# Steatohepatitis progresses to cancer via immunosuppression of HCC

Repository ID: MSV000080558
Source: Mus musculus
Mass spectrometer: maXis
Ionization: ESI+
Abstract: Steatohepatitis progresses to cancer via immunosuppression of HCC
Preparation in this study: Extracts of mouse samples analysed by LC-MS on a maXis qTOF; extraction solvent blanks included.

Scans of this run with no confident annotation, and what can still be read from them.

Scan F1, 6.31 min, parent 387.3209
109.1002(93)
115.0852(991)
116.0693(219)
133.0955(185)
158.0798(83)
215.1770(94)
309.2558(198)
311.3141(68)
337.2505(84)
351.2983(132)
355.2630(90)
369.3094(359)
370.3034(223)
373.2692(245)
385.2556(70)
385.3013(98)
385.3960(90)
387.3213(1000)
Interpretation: Ion C21H43N2O4+, likely [M+H]+ of C21H42N2O4; structure open.
Peak assignments: m/z 387.3213 precursor | m/z 369.3094 C21H41N2O3+ (H2O lost) | m/z 351.2983 C21H39N2O2+ (2 H2O lost) | m/z 158.0798 C7H12NO3+ | m/z 133.0955 C5H13N2O2+ | m/z 116.0693 C5H10NO2+ | m/z 115.0852 C5H11N2O+ | m/z 109.1002 C8H13+
Ranked candidates for C21H42N2O4 [M+H]+: CCCCCCCCCCCCCC(O)CC(=O)NCCCC(N)C(=O)O (in silico): 11% | 3-hydroxyhexadecanoyl ornithine, CCCCCCCCCCCCCC(O)CC(=O)NC(CCCN)C(=O)O: 10% | CCCCCCCCCCCCC(O)CC(=O)NCCCCC(N)C(=O)O (in silico): 4% | not listed: 75%

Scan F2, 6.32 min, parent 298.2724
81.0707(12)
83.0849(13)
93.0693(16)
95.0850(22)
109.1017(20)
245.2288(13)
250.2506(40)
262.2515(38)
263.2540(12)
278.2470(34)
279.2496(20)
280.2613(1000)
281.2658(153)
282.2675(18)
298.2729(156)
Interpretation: Tentatively the lipid SPB 18:2;O2 (C18H35NO2, [M+H]+).
Peak assignments: m/z 298.2729 precursor | m/z 280.2613 C18H34NO+ (H2O lost)

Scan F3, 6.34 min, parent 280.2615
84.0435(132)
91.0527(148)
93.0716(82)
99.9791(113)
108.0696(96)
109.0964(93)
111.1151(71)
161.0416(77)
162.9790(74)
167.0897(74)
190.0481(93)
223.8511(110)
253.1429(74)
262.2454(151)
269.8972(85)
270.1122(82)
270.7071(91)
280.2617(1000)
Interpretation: Ion formula probably C18H34NO+. A better scan would help confirm this.

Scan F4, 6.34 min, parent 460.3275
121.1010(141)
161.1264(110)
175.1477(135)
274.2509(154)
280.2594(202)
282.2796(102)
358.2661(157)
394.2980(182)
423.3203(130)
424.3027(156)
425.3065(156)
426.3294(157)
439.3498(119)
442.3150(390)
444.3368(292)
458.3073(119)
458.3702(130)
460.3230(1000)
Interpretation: Precursor loses H2O to 442.3150, 2 H2O to 424.3027. Small ions: 121.1010 C9H13+.

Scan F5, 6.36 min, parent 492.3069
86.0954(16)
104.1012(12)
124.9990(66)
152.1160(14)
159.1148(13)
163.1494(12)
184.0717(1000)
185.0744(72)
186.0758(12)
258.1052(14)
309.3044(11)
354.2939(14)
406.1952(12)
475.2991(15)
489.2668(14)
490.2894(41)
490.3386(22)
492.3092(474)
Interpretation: Ion C24H47NO7P+, likely [M+H]+ of C24H46NO7P; structure open. Class: Glycerophospholipids.
Peak assignments: m/z 492.3092 precursor | m/z 184.0717 C5H15NO4P+ | m/z 124.9990 C2H6O4P+

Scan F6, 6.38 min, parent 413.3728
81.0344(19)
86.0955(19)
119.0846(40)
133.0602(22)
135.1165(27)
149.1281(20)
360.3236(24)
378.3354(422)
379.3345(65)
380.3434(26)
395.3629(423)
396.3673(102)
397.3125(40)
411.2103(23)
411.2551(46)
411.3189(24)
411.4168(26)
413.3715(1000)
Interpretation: Ion formula probably C29H49O+. The call may need more than this one scan.

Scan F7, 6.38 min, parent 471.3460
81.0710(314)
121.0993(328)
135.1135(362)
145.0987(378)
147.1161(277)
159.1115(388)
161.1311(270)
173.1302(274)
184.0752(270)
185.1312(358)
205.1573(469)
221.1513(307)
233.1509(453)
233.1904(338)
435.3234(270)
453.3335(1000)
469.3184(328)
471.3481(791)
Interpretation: Precursor loses H2O to 453.3335, 2 H2O to 435.3234. Small ions: 147.1161 C11H15+.

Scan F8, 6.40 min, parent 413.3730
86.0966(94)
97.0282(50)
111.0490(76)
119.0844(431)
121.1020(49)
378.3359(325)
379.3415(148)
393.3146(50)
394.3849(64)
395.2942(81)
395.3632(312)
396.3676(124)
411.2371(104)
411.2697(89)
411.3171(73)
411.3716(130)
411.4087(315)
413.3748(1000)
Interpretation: Precursor loses H2O to 395.3632, H2O + NH3 to 378.3359. Small ions: 86.0966 C5H12N+. Commonly read as 86.0966 (leucine or isoleucine immonium), though other structures fit.

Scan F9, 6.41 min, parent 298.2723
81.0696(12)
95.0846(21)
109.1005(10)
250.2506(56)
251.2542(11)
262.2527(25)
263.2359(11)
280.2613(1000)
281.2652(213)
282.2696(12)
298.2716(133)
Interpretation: Tentatively the lipid SPB 18:2;O2 (C18H35NO2, [M+H]+).
Peak assignments: m/z 298.2716 precursor | m/z 280.2613 C18H34NO+ (H2O lost) | m/z 250.2506 C17H32N+ (CH4O2 lost)

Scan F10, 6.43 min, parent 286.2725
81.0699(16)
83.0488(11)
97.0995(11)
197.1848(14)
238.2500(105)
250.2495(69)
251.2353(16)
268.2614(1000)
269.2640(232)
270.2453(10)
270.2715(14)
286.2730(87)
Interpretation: [M+H]+ of C17H35NO2; a weak lead is 1-aminoheptadec-3-ene-1,2-diol, CCCCCCCCCCCCCC=CC(O)C(N)O or something close to it.
Peak assignments: m/z 286.2730 precursor | m/z 268.2614 C17H34NO+ (H2O lost) | m/z 250.2495 C17H32N+ (2 H2O lost) | m/z 238.2500 C16H32N+ (CH4O2 lost)

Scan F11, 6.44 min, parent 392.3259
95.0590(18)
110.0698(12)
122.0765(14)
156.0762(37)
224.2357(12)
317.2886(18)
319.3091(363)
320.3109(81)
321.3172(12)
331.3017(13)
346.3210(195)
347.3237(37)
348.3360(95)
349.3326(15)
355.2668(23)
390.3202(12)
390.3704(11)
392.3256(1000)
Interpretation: Ion C23H42N3O2+, likely [M+H]+ of C23H41N3O2; structure open. Class: Carboxylic acids and derivatives.
Peak assignments: m/z 392.3256 precursor | m/z 348.3360 C22H42N3+ (CO2 lost) | m/z 346.3210 C22H40N3+ (CH2O2 lost) | m/z 319.3091 C21H39N2+ (C2H3NO2 lost) | m/z 156.0762 C6H10N3O2+ | m/z 95.0590 C5H7N2+
Ranked candidates for C23H41N3O2 [M+H]+: CCCCCCCCC=CCCCCCCCNC(Cc1cnc[nH]1)C(=O)O (in silico): 9% | CCCCCCCCCCCCCCCCC1NC(C(=O)O)Cc2[nH]cnc21 (in silico): 6% | not listed: 85%

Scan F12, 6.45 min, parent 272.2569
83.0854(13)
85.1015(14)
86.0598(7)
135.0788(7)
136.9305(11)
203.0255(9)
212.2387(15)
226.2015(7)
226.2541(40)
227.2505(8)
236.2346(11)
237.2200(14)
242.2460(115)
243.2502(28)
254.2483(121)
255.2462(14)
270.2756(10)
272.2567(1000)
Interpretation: [M+H]+ of C16H33NO2; a weak lead is 3-dehydrohexadecasphinganine, CCCCCCCCCCCCCC(=O)C(N)CO or something close to it.
Peak assignments: m/z 272.2567 precursor | m/z 254.2483 C16H32NO+ (H2O lost) | m/z 242.2460 C15H32NO+ (CH2O lost) | m/z 237.2200 C16H29O+ (H2O + NH3 lost) | m/z 236.2346 C16H30N+ (2 H2O lost) | m/z 86.0598 C4H8NO+ (C12H26O lost) | m/z 85.1015 C6H13+ (C10H21NO2 lost) | m/z 83.0854 C6H11+ (C10H23NO2 lost)
Ranked candidates for C16H33NO2 [M+H]+: 3-dehydrohexadecasphinganine, CCCCCCCCCCCCCC(=O)C(N)CO: 53% | not listed: 47%

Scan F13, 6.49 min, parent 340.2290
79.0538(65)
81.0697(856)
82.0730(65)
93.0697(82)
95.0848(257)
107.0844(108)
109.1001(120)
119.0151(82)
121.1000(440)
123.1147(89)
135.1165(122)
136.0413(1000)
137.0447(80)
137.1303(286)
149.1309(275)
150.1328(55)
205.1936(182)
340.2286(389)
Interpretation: [M+H]+ of C19H33NO2S, probably S-[(2E,6E)-farnesyl]-cysteine methyl ester, COC(=O)C(N)CSCC=C(C)CCC=C(C)CCC=C(C)C. Class: Prenol lipids.
Peak assignments: m/z 340.2286 precursor | m/z 205.1936 C15H25+ (C4H9NO2S lost) | m/z 149.1309 C11H17+ (C8H17NO2S lost) | m/z 137.1303 C10H17+ | m/z 136.0413 C4H10NO2S+ | m/z 135.1165 C10H15+ | m/z 123.1147 C9H15+ | m/z 121.1000 C9H13+ | m/z 119.0151 C4H7O2S+ | m/z 109.1001 C8H13+ | m/z 107.0844 C8H11+ | m/z 95.0848 C7H11+ | m/z 93.0697 C7H9+ | m/z 81.0697 C6H9+ | m/z 79.0538 C6H7+
Ranked candidates for C19H33NO2S [M+H]+: S-[(2E,6E)-farnesyl]-cysteine methyl ester, COC(=O)C(N)CSCC=C(C)CCC=C(C)CCC=C(C)C: 75% | not listed: 25%

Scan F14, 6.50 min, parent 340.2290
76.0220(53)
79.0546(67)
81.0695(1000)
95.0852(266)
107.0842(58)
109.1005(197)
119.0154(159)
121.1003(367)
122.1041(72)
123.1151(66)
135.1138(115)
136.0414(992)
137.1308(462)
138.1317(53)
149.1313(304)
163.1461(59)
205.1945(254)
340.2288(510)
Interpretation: [M+H]+ of C19H33NO2S, probably S-[(2E,6E)-farnesyl]-cysteine methyl ester, COC(=O)C(N)CSCC=C(C)CCC=C(C)CCC=C(C)C. Class: Prenol lipids.
Peak assignments: m/z 340.2288 precursor | m/z 205.1945 C15H25+ (C4H9NO2S lost) | m/z 163.1461 C12H19+ (C7H15NO2S lost) | m/z 149.1313 C11H17+ (C8H17NO2S lost) | m/z 137.1308 C10H17+ | m/z 136.0414 C4H10NO2S+ | m/z 123.1151 C9H15+ | m/z 121.1003 C9H13+ | m/z 119.0154 C4H7O2S+ | m/z 109.1005 C8H13+ | m/z 107.0842 C8H11+ | m/z 95.0852 C7H11+ | m/z 81.0695 C6H9+ | m/z 79.0546 C6H7+ | m/z 76.0220 C2H6NS+
Ranked candidates for C19H33NO2S [M+H]+: S-[(2E,6E)-farnesyl]-cysteine methyl ester, COC(=O)C(N)CSCC=C(C)CCC=C(C)CCC=C(C)C: 74% | not listed: 26%

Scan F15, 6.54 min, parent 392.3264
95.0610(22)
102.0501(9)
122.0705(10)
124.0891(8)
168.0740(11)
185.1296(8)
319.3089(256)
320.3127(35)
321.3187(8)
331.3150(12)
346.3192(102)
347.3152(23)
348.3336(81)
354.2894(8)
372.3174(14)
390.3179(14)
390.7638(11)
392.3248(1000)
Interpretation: Ion C23H42N3O2+, likely [M+H]+ of C23H41N3O2; structure open. Class: Carboxylic acids and derivatives.
Peak assignments: m/z 392.3248 precursor | m/z 348.3336 C22H42N3+ (CO2 lost) | m/z 346.3192 C22H40N3+ (CH2O2 lost) | m/z 319.3089 C21H39N2+ (C2H3NO2 lost) | m/z 168.0740 C7H10N3O2+ | m/z 122.0705 C6H8N3+ | m/z 95.0610 C5H7N2+
Ranked candidates for C23H41N3O2 [M+H]+: CCCCCCCCC=CCCCCCCCNC(Cc1cnc[nH]1)C(=O)O (in silico): 9% | CCCCCCCCCCCCCCCCC1NC(C(=O)O)Cc2[nH]cnc21 (in silico): 6% | not listed: 85%

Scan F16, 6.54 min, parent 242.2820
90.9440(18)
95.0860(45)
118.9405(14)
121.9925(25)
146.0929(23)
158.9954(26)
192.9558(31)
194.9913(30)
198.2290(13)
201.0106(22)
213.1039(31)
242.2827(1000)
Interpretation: Ion formula probably C16H36N+.

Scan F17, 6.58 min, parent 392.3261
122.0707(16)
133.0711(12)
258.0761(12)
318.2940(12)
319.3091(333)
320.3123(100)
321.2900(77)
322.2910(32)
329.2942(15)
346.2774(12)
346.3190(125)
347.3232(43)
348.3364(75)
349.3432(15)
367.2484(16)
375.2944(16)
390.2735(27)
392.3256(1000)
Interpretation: Ion C23H42N3O2+, likely [M+H]+ of C23H41N3O2; structure open. Class: Carboxylic acids and derivatives.
Peak assignments: m/z 392.3256 precursor | m/z 375.2944 C23H39N2O2+ (NH3 lost) | m/z 348.3364 C22H42N3+ (CO2 lost) | m/z 346.3190 C22H40N3+ (CH2O2 lost) | m/z 329.2942 C22H37N2+ (CH5NO2 lost) | m/z 321.2900 C20H37N2O+ (C3H5NO lost) | m/z 319.3091 C21H39N2+ (C2H3NO2 lost) | m/z 122.0707 C6H8N3+
Ranked candidates for C23H41N3O2 [M+H]+: CCCCCCCCC=CCCCCCCCNC(Cc1cnc[nH]1)C(=O)O (in silico): 9% | CCCCCCCCCCCCCCCCC1NC(C(=O)O)Cc2[nH]cnc21 (in silico): 6% | not listed: 85%

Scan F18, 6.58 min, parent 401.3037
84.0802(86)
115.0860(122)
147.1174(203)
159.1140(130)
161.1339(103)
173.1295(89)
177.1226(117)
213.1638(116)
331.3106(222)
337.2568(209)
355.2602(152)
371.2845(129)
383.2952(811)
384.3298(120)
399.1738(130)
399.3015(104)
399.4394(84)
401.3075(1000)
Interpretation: Precursor loses C2H6O to 355.2602. Small ions: 115.0860 C5H11N2O+, 84.0802 C5H10N+.

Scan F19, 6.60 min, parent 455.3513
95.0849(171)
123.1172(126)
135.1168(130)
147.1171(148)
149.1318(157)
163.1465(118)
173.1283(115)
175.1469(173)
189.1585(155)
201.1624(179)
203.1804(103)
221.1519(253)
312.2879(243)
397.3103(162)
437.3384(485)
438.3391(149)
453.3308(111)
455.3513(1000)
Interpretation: Precursor loses H2O to 437.3384. Small ions: 149.1318 C11H17+, 135.1168 C10H15+, 123.1172 C9H15+.

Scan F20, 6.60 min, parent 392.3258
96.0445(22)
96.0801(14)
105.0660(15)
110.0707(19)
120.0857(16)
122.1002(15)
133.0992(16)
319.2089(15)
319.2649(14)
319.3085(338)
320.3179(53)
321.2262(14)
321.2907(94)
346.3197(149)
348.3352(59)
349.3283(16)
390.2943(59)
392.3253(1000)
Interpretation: Ion C23H42N3O2+, likely [M+H]+ of C23H41N3O2; structure open. Class: Carboxylic acids and derivatives. A better scan would help confirm this.
Peak assignments: m/z 392.3253 precursor | m/z 348.3352 C22H42N3+ (CO2 lost) | m/z 346.3197 C22H40N3+ (CH2O2 lost) | m/z 321.2907 C20H37N2O+ (C3H5NO lost) | m/z 319.3085 C21H39N2+ (C2H3NO2 lost) | m/z 133.0992 C10H13+ | m/z 110.0707 C5H8N3+ | m/z 105.0660 C3H9N2O2+ | m/z 96.0801 C6H10N+ | m/z 96.0445 C5H6NO+
Ranked candidates for C23H41N3O2 [M+H]+: CCCCCCCCC=CCCCCCCCNC(Cc1cnc[nH]1)C(=O)O (in silico): 8% | CCCCCCCCCCCCCCCCC1NC(C(=O)O)Cc2[nH]cnc21 (in silico): 6% | not listed: 86%

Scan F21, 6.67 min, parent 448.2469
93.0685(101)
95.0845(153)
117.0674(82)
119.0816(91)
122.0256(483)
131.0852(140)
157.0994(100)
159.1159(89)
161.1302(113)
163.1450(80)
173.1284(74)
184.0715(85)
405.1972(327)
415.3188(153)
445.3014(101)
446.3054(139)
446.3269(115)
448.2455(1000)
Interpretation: Ion formula probably C25H38NO4S+. A better scan would help confirm this.
Peak assignments: m/z 448.2455 precursor | m/z 163.1450 C12H19+ | m/z 161.1302 C12H17+ | m/z 159.1159 C12H15+ | m/z 157.0994 C12H13+ | m/z 131.0852 C10H11+ | m/z 122.0256 C3H8NO2S+ | m/z 117.0674 C9H9+ | m/z 95.0845 C7H11+ | m/z 93.0685 C7H9+

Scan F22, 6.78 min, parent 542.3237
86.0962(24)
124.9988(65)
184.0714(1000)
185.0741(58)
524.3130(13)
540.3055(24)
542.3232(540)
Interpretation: Likely the lipid LPC 20:5 (C28H48NO7P, [M+H]+).
Peak assignments: m/z 542.3232 precursor | m/z 184.0714 C5H15NO4P+ | m/z 124.9988 C2H6O4P+

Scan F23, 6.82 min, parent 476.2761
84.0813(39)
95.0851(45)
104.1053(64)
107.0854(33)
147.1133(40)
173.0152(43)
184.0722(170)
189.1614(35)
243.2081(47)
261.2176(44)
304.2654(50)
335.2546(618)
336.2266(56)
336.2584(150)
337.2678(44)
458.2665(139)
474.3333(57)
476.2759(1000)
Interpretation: Ion formula probably C23H43NO7P+. Class: Glycerophospholipids.
Peak assignments: m/z 476.2759 precursor | m/z 458.2665 C23H41NO6P+ (H2O lost) | m/z 337.2678 C21H37O3+ (C2H6NO4P lost) | m/z 336.2266 C16H35NO4P+ (C7H8O3 lost) | m/z 335.2546 C21H35O3+ (C2H8NO4P lost) | m/z 261.2176 C18H29O+ | m/z 243.2081 C18H27+ | m/z 189.1614 C14H21+ | m/z 107.0854 C8H11+ | m/z 104.1053 C5H14NO+ | m/z 95.0851 C7H11+ | m/z 84.0813 C5H10N+

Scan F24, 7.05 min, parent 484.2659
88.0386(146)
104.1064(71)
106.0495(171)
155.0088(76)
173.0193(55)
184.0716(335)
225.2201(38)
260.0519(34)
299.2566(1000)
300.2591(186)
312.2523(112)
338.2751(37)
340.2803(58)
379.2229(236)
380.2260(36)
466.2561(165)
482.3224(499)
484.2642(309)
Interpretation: Tentatively the lipid LPS 15:0 (C21H42NO9P, [M+H]+).
Peak assignments: m/z 484.2642 precursor | m/z 466.2561 C21H41NO8P+ (H2O lost) | m/z 379.2229 C18H36O6P+ (C3H7NO3 lost) | m/z 340.2803 C20H38NO3+ (CH5O6P lost) | m/z 312.2523 C18H34NO3+ (C3H9O6P lost) | m/z 299.2566 C18H35O3+ (C3H8NO6P lost) | m/z 184.0716 C5H15NO4P+ | m/z 173.0193 C3H10O6P+ | m/z 155.0088 C3H8O5P+ | m/z 106.0495 C3H8NO3+ | m/z 104.1064 C5H14NO+ | m/z 88.0386 C3H6NO2+

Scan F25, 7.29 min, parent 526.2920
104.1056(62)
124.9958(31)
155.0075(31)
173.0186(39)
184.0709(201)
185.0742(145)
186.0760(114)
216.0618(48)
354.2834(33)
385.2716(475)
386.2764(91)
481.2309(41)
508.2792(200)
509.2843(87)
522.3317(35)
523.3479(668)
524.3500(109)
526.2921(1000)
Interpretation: Ion formula probably C27H45NO7P+.
Peak assignments: m/z 526.2921 precursor | m/z 508.2792 C27H43NO6P+ (H2O lost) | m/z 481.2309 C25H38O7P+ (C2H7N lost) | m/z 385.2716 C25H37O3+ (C2H8NO4P lost) | m/z 186.0760 C8H12NO4+ | m/z 184.0709 C5H15NO4P+ | m/z 173.0186 C3H10O6P+ | m/z 155.0075 C3H8O5P+ | m/z 104.1056 C5H14NO+
